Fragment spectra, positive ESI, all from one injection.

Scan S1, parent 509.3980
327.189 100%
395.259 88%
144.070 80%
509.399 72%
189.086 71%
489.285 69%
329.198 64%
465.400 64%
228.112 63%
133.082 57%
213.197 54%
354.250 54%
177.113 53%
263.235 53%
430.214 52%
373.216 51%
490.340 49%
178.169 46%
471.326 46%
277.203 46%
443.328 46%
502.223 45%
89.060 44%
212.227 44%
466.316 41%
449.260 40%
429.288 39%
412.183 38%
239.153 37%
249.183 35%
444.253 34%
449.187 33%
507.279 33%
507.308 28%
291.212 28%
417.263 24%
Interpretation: Ion formula probably C34H53O3+. This scan alone may not settle the call. Some main peaks are unassigned, so the spectrum may be mixed. RT 417 s.

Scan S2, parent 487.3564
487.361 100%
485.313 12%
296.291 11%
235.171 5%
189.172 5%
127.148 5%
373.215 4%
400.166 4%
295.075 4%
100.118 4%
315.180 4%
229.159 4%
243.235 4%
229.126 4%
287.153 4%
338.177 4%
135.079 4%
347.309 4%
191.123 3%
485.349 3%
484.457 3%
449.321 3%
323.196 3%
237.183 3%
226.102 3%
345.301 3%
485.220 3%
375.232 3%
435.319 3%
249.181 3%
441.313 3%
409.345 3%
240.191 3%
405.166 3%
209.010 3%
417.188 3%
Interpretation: Ion formula probably C25H52NaO7+. This ion alone may not settle the call. RT 418 s.

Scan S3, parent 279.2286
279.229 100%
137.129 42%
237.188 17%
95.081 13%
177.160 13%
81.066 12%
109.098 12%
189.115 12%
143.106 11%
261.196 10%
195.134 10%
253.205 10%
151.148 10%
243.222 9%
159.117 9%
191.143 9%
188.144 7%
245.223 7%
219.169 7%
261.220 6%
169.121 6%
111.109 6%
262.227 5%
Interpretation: Ion formula probably C18H31O2+. This scan alone may not settle the call. RT 418 s.

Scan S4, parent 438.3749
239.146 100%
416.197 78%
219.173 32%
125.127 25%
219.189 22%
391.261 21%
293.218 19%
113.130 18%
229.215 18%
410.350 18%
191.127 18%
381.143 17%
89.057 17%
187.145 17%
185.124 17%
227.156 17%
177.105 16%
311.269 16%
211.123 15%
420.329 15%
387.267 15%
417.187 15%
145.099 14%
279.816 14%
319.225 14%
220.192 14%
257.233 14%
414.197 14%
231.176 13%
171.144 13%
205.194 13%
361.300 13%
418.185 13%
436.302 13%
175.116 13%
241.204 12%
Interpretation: Ion formula C23H52NO6+; adduct and structure open. This scan alone may not settle the call. Some main peaks are unassigned, so the spectrum may be mixed. RT 418 s.

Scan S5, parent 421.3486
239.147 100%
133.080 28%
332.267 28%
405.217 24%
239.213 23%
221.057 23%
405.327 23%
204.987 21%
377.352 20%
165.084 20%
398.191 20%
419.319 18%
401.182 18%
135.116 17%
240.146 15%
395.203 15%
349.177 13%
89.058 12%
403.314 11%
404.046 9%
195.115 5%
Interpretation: Ion formula probably C23H49O6+. This scan alone may not settle the call. Some main peaks are unassigned, so the spectrum may be mixed. RT 419 s.

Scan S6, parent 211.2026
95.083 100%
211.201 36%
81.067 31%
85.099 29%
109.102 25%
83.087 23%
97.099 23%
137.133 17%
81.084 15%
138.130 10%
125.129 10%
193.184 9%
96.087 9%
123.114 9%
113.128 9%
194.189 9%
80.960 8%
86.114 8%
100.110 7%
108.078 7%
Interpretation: No annotation. RT 420 s.

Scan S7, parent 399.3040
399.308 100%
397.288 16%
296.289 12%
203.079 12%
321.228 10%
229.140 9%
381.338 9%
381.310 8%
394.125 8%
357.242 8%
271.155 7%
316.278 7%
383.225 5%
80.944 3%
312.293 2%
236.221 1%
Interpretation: Ion formula probably C21H44NaO5+. This ion alone may not settle the call. RT 420 s.

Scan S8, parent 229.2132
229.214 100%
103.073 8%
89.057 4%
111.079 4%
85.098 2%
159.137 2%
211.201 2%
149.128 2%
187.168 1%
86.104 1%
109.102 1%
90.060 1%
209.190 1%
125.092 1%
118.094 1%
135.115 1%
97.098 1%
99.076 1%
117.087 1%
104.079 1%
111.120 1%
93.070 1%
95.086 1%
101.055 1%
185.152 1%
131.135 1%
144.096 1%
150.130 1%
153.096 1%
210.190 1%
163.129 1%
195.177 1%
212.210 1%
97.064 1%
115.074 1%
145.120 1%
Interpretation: Ion formula C14H29O2+; adduct and structure open. This scan alone may not settle the call. RT 421 s.

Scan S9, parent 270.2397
229.213 100% <C14H29O2+ (C2H3N lost)>
211.203 31% <C14H27O+ (C2H5NO lost)>
230.216 20%
247.225 17%
270.237 8%
85.098 8%
97.102 7% <C7H13+ (C9H19NO2 lost)>
212.208 7%
233.226 6%
191.176 5%
111.114 5%
127.148 5% <C9H19+ (C7H13NO2 lost)>
125.129 5%
109.094 5%
123.115 5% <C9H15+ (C7H17NO2 lost)>
167.145 4%
224.100 4%
95.087 4% <C7H11+ (C9H21NO2 lost)>
101.057 4%
97.064 4%
111.075 4%
231.216 3%
251.235 3%
252.236 3%
205.178 2%
117.090 2%
229.167 2%
140.102 2%
Interpretation: Ion formula probably C16H32NO2+. This scan alone may not settle the call. RT 421 s.

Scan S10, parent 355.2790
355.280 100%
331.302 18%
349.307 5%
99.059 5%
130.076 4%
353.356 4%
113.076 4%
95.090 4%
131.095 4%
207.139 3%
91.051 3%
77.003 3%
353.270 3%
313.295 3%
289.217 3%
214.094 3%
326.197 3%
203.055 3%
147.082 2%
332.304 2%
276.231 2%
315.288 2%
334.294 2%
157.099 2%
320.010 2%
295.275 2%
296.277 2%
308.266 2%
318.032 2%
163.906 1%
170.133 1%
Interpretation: Ion formula probably C19H40NaO4+. This ion alone may not settle the call. RT 424 s.

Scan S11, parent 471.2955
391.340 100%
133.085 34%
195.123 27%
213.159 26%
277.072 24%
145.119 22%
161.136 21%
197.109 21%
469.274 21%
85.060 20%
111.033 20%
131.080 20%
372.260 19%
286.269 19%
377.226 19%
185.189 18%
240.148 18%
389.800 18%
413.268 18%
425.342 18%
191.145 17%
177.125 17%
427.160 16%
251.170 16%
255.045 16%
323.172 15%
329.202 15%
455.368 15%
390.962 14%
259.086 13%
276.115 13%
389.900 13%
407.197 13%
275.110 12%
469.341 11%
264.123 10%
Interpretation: Ion formula C22H47O8S+; adduct and structure open. This scan alone may not settle the call. RT 427 s.

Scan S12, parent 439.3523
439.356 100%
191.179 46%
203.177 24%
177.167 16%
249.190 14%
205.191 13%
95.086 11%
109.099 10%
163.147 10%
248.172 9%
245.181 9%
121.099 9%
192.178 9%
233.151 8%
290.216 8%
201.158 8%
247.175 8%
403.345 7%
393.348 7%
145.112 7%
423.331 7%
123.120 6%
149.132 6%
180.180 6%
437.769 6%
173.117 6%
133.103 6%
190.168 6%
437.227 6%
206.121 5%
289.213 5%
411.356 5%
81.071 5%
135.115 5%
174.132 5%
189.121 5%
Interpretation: Ion formula probably C30H47O2+. This scan alone may not settle the call. RT 428 s.

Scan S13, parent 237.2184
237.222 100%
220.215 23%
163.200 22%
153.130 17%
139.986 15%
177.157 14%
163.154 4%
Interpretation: Ion formula probably C16H29O+. This scan alone may not settle the call. RT 431 s.

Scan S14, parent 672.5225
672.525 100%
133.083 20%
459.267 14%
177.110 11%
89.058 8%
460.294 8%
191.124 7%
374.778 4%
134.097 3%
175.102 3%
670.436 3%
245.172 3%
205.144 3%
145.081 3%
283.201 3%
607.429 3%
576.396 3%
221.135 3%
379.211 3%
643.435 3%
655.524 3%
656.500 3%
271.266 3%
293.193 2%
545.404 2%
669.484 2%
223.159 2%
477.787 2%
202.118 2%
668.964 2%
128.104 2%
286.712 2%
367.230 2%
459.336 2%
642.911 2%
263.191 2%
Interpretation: Ion formula probably C34H74NO11+. This scan alone may not settle the call. RT 431 s.

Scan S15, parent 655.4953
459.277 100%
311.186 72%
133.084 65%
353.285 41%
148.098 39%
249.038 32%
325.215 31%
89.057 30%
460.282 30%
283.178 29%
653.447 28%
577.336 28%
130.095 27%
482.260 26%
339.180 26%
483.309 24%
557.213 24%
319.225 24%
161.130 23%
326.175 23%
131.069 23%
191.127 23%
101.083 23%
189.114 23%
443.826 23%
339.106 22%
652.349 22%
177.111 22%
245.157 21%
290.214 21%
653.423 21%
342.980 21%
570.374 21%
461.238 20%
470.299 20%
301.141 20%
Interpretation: Ion formula probably C34H71O11+. This scan alone may not settle the call. RT 433 s.

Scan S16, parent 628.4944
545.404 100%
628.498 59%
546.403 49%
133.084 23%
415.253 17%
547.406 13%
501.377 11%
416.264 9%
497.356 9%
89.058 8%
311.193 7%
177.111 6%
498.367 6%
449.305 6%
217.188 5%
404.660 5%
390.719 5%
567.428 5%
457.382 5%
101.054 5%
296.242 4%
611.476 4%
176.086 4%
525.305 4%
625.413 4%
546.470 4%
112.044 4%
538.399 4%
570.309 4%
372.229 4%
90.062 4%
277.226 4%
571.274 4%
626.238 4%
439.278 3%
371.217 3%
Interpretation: Ion formula probably C32H70NO10+. This scan alone may not settle the call. Some main peaks are unassigned, so the spectrum may be mixed. RT 434 s.

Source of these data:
Source: Homo sapiens
Mass spectrometer: maXis
Preparation in this study: Skin swab extracts analysed by LC-MS/MS on a maXis qTOF instrument.
Sample metadata: material: skin swab extract
Data set: skin swabs
